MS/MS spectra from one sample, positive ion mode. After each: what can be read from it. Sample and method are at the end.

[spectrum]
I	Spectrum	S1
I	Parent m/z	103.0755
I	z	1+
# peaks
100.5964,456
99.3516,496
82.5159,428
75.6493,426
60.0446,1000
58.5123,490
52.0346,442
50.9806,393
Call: Best ion formula, uncertain: C5H11O2+. May be an in-source fragment. Some main peaks are unassigned, so the spectrum may be mixed. Observed at 20.7 min. Energy setting: 35.

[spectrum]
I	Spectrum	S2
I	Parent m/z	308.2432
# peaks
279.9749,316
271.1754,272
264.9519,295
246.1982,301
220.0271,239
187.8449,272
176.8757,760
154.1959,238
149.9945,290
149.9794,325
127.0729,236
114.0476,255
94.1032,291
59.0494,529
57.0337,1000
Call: Best ion formula, uncertain: C15H34NO5+. Another ion of the same compound would help confirm this. Some main peaks are unassigned, so the spectrum may be mixed. Observed at 20.7 min. Energy setting: 35.

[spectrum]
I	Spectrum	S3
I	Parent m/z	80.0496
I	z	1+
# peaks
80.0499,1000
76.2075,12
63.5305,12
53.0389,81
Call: Ion formula C5H6N+; adduct and structure open. A better scan would help confirm this. Confidence 0.98. Observed at 20.7 min. Energy setting: 35.
Peaks: 53.0389 C4H5+ (loss of HCN) | 80.0499 C5H6N+ (precursor)

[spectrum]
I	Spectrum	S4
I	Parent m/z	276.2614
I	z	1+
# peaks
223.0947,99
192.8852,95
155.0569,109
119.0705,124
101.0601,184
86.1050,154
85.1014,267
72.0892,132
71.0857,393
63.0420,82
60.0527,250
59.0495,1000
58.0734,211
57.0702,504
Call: C16H35O3+; most likely C16H34O3 as [M+H]+. No structure assigned. The selected precursor is its M+1 isotope peak. Confidence 0.91. Observed at 20.7 min. Energy setting: 35.

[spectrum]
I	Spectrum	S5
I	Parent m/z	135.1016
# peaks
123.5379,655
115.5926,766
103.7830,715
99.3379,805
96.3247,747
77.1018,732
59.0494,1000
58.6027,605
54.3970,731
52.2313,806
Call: Ion formula C6H15O3+; adduct and structure open. A better scan would help confirm this. Some main peaks are unassigned, so the spectrum may be mixed. Observed at 20.7 min. Energy setting: 35.

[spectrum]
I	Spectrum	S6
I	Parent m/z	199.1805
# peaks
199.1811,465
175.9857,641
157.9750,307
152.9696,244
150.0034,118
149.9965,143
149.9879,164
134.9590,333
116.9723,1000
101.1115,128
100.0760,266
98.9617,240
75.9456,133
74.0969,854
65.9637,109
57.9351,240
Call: Ion formula C11H23N2O+; adduct and structure open. A better scan would help confirm this. Some main peaks are unassigned, so the spectrum may be mixed. The spectrum may be mixed. Observed at 20.7 min. Energy setting: 35.

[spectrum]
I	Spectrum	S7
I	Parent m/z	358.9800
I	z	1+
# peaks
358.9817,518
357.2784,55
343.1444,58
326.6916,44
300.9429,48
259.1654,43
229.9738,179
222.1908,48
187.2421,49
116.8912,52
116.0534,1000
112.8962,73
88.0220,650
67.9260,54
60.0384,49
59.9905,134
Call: Probably not a sample metabolite as such: aluminium adduct ion, AlC15H8O7S+. Confidence 0.62. Observed at 20.7 min. Energy setting: 35.

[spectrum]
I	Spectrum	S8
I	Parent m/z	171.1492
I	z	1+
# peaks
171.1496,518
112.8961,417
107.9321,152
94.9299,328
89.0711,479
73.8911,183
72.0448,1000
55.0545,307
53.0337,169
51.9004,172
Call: C9H19N2O+; most likely C9H18N2O as [M+H]+. No structure assigned. A better scan would help confirm this. Confidence 0.89. Observed at 20.8 min. Energy setting: 35.
Chance of each structure for C9H18N2O [M+H]+: 0.35 3-Cyclohexyl-1,1-dimethylurea, CN(C)C(=O)NC1CCCCC1 | 0.65 other
Peaks: 55.0545 C4H7+ | 72.0448 C3H6NO+ (loss of C6H13N) | 89.0711 C3H9N2O+ (loss of C6H10) | 171.1496 C9H19N2O+ (precursor)

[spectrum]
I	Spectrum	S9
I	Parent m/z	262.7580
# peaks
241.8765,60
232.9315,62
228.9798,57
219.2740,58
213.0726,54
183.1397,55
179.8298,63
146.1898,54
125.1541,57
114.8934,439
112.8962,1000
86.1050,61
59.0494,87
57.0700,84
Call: Reads as inorganic or metal-containing ion. A better scan would help confirm this. Confidence 0.78. The spectrum may be mixed. Observed at 20.8 min. Energy setting: 35.

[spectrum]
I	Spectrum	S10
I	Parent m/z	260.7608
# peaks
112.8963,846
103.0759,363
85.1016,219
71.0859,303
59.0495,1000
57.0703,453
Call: No confident formula. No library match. The spectrum may be mixed. Observed at 20.8 min. Energy setting: 35.

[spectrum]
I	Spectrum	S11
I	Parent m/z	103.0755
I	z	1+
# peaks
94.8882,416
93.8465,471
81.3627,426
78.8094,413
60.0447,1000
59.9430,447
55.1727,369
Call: Best ion formula, uncertain: C5H11O2+. May be an in-source fragment. Some main peaks are unassigned, so the spectrum may be mixed. Observed at 20.8 min. Energy setting: 35.

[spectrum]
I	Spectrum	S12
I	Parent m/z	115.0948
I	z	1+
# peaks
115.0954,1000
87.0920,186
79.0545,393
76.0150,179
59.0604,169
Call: Ion formula C6H12NO+; adduct and structure open. The selected precursor is its M+1 isotope peak. The spectrum may be mixed. Observed at 20.8 min. Energy setting: 35.

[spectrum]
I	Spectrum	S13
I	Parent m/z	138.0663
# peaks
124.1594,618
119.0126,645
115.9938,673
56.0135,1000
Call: C6H8N3O+; most likely C6H7N3O as [M+H]+. No structure assigned. Some main peaks are unassigned, so the spectrum may be mixed. Observed at 20.8 min. Energy setting: 35.

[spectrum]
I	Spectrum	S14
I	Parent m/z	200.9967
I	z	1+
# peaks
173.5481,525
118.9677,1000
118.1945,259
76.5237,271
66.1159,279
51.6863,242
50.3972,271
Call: Reads as inorganic or metal-containing ion. A better scan would help confirm this. Confidence 0.78. Observed at 20.8 min. Energy setting: 35.

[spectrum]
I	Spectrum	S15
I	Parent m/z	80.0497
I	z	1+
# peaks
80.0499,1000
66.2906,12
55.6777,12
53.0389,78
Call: Ion formula C5H6N+; adduct and structure open. A better scan would help confirm this. Confidence 0.97. Observed at 20.8 min. Energy setting: 35.
Peaks: 53.0389 C4H5+ (loss of HCN) | 80.0499 C5H6N+ (precursor)

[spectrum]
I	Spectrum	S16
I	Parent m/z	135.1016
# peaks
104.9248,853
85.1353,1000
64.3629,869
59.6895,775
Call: Ion formula C6H15O3+; adduct and structure open. A better scan would help confirm this. Some main peaks are unassigned, so the spectrum may be mixed. Observed at 20.8 min. Energy setting: 35.

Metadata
Sample origin: Vibrio cholerae
MS platform: Thermo Fusion Orbitrap
Strain: N16961 background
Material: bacterial cells
Method: hilic pos
Run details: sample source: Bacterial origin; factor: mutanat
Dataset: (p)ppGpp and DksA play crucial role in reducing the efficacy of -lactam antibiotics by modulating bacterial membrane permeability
